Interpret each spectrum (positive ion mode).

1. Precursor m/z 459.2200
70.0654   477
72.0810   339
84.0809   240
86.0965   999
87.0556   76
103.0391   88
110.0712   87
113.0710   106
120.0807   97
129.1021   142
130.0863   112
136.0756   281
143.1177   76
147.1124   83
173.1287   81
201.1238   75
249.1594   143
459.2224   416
Low-mass fragments fit 147.1124 C6H15N2O2+, 120.0807 C8H10N+, 113.0710 C5H9N2O+, 103.0391 C4H7O3+, 87.0556 C3H7N2O+, 86.0965 C5H12N+, 84.0809 C5H10N+, 72.0810 C4H10N+, 70.0654 C4H8N+. No formula scored well. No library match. tR 2.2 min.

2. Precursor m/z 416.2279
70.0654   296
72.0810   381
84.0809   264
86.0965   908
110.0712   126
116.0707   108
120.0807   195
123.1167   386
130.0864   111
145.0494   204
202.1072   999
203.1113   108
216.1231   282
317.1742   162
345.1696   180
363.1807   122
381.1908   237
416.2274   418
Tentatively CC(C)CC(NC(=O)C(N)Cc1cnc[nH]1)C(=O)NC(Cc1ccccc1)C(=O)O or a related isomer (C21H29N5O4, [M+H]+). A better scan would help confirm this. tR 2.1 min.
Annotated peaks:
  m/z 416.2274 C21H30N5O4+ (precursor)
  m/z 381.1908 C21H25N4O3+ loss of H2O + NH3
  m/z 363.1807 C21H23N4O2+ loss of 2 H2O + NH3
  m/z 345.1696 C21H21N4O+ loss of H9NO3
  m/z 202.1072 C9H16NO4+
  m/z 145.0494 C6H9O4+
  m/z 130.0864 C6H12NO2+
  m/z 123.1167 C9H15+
  m/z 120.0807 C8H10N+
  m/z 116.0707 C5H10NO2+
  m/z 110.0712 C5H8N3+
  m/z 86.0965 C5H12N+
  m/z 84.0809 C5H10N+
  m/z 72.0810 C4H10N+
  m/z 70.0654 C4H8N+

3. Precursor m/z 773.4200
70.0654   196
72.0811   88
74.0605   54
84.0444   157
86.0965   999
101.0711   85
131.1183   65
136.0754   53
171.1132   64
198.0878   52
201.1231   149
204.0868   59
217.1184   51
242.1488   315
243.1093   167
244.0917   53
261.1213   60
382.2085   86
Tentative composition C32H57N10O12+. tR 2.1 min.
Annotated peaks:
  m/z 261.1213 C10H13N8O+
  m/z 201.1231 C9H17N2O3+
  m/z 198.0878 C8H12N3O3+
  m/z 171.1132 C8H15N2O2+
  m/z 136.0754 C8H10NO+
  m/z 131.1183 C6H15N2O+
  m/z 101.0711 C4H9N2O+
  m/z 86.0965 C5H12N+
  m/z 84.0444 C4H6NO+
  m/z 74.0605 C3H8NO+
  m/z 72.0811 C4H10N+
  m/z 70.0654 C4H8N+

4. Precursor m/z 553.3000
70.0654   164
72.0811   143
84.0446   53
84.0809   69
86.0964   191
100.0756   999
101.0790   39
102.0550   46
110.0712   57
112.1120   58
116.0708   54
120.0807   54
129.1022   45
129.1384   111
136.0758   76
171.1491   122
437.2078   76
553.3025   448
Low-mass fragments fit 129.1384 C7H17N2+, 120.0807 C8H10N+, 116.0708 C5H10NO2+, 112.1120 C7H14N+, 86.0964 C5H12N+, 84.0809 C5H10N+, 84.0446 C4H6NO+, 72.0811 C4H10N+, 70.0654 C4H8N+. No formula scored well. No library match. tR 2.2 min.

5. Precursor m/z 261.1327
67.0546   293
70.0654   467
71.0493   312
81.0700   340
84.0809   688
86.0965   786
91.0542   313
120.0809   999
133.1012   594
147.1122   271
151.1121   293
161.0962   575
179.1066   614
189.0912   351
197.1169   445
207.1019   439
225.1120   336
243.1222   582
Neutral losses: H2O to 243.1222, 3 H2O to 207.1019, CH2O2 + H2O to 197.1169, C6H12O6 to 81.0700. Low-mass fragments fit 151.1121 C10H15O+, 133.1012 C10H13+, 120.0809 C8H10N+, 91.0542 C7H7+, 86.0965 C5H12N+, 84.0809 C5H10N+, 81.0700 C6H9+, 70.0654 C4H8N+, 67.0546 C5H7+. No formula scored well. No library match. tR 2.1 min.

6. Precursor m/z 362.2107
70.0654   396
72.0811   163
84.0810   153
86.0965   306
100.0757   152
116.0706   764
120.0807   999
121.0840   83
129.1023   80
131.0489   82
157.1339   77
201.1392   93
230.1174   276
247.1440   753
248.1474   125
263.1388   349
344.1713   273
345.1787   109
Likely formula C16H31N3O4S ([M+H]+, ion C16H32N3O4S+). A better scan would help confirm this. tR 2.2 min.
Annotated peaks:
  m/z 247.1440 C14H19N2O2+
  m/z 201.1392 C13H17N2+
  m/z 157.1339 C8H17N2O+
  m/z 131.0489 C9H7O+
  m/z 129.1023 C6H13N2O+
  m/z 120.0807 C8H10N+
  m/z 116.0706 C5H10NO2+
  m/z 100.0757 C5H10NO+
  m/z 86.0965 C5H12N+
  m/z 84.0810 C5H10N+
  m/z 72.0811 C4H10N+
  m/z 70.0654 C4H8N+

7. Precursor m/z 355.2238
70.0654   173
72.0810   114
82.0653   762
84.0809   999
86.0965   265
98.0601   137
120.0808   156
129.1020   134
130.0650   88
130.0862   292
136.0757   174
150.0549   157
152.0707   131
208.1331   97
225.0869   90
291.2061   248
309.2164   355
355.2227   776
Likely formula C18H30N2O5 ([M+H]+, ion C18H31N2O5+). tR 2.1 min.
Annotated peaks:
  m/z 355.2227 C18H31N2O5+ (precursor)
  m/z 309.2164 C17H29N2O3+ loss of CH2O2
  m/z 291.2061 C17H27N2O2+ loss of CH2O2 + H2O
  m/z 225.0869 C10H13N2O4+
  m/z 208.1331 C12H18NO2+
  m/z 152.0707 C8H10NO2+
  m/z 150.0549 C8H8NO2+
  m/z 136.0757 C8H10NO+
  m/z 130.0862 C6H12NO2+
  m/z 130.0650 C9H8N+
  m/z 129.1020 C6H13N2O+
  m/z 120.0808 C8H10N+
  m/z 98.0601 C5H8NO+
  m/z 86.0965 C5H12N+
  m/z 84.0809 C5H10N+
  m/z 82.0653 C5H8N+
  m/z 72.0810 C4H10N+
  m/z 70.0654 C4H8N+

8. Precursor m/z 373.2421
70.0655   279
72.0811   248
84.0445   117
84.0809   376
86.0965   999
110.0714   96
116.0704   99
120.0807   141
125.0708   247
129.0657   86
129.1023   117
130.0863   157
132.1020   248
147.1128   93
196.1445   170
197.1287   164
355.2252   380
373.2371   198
Tentative composition C17H33N4O5+. The call may need more than this one scan. tR 2.1 min.
Annotated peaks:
  m/z 197.1287 C10H17N2O2+
  m/z 196.1445 C10H18N3O+
  m/z 147.1128 C6H15N2O2+
  m/z 132.1020 C6H14NO2+
  m/z 130.0863 C6H12NO2+
  m/z 129.1023 C6H13N2O+
  m/z 129.0657 C5H9N2O2+
  m/z 125.0708 C6H9N2O+
  m/z 120.0807 C8H10N+
  m/z 116.0704 C5H10NO2+
  m/z 110.0714 C5H8N3+
  m/z 86.0965 C5H12N+
  m/z 84.0809 C5H10N+
  m/z 84.0445 C4H6NO+
  m/z 72.0811 C4H10N+
  m/z 70.0655 C4H8N+

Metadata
Sample origin: Mus musculus
Mass spectrometer: Q Exactive
Preparation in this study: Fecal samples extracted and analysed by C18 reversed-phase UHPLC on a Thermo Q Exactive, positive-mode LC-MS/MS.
Strain: C57BL/6N
Medium: regular chow diet
Latitude and longitude as deposited: 42.06 N, 87.67 W
Time: before sleep disruption
Material: feces
Method: C18 RP UHPLC, Q Exactive, positive mode
Treatment: control (no sleep disruption)
Data set: ONR MouseStudy
Keywords: Sleep Disruption
